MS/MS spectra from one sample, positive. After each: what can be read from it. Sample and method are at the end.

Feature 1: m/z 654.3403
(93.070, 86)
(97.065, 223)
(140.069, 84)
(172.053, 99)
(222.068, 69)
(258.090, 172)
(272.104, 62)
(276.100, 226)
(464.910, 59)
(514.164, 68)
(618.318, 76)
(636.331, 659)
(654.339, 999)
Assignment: Losses from the precursor: H2O to 636.331. Formula candidates: C33H53NO10P+ (score 0.78, explains 82%). Under C33H53NO10P+: fragment formulas: 636.331 C33H51NO9P+, 618.318 C33H49NO8P+, 276.100 C11H19NO5P+, 272.104 C12H19NO4P+, 258.090 C11H17NO4P+, 97.065 C6H9O+, 93.070 C7H9+. tR 579 s.

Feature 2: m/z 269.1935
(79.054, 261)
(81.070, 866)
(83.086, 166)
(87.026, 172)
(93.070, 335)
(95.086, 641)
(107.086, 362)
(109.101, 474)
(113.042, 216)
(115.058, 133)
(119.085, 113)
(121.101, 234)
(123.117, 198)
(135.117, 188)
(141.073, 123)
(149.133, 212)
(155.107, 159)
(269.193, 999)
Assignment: Low-mass fragments fit 149.133 C11H17+, 135.117 C10H15+, 123.117 C9H15+, 121.101 C9H13+, 109.101 C8H13+, 107.086 C8H11+, 95.086 C7H11+, 93.070 C7H9+, 83.086 C6H11+, 81.070 C6H9+, 79.054 C6H7+. Formula candidates: C16H29OS+ (score 0.48, explains 92%). tR 609 s.

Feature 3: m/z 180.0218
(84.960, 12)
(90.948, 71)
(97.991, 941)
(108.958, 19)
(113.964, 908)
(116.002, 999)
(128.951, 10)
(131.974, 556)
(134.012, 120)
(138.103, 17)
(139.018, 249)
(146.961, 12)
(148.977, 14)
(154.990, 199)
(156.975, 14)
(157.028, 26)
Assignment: Likely iron adduct ion: FeC6H10N3+. (p = 0.96). tR 788 s.

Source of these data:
Source given for the study: environmental samples
Mass spectrometer: Q Exactive
Study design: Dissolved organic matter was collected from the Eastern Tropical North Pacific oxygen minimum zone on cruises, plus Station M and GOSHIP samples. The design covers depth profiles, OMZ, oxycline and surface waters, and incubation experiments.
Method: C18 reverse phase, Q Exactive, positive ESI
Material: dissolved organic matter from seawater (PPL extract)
Extract: solid phase extraction (PPL), methanol
Project: Lab ETNP 2017 and 2018
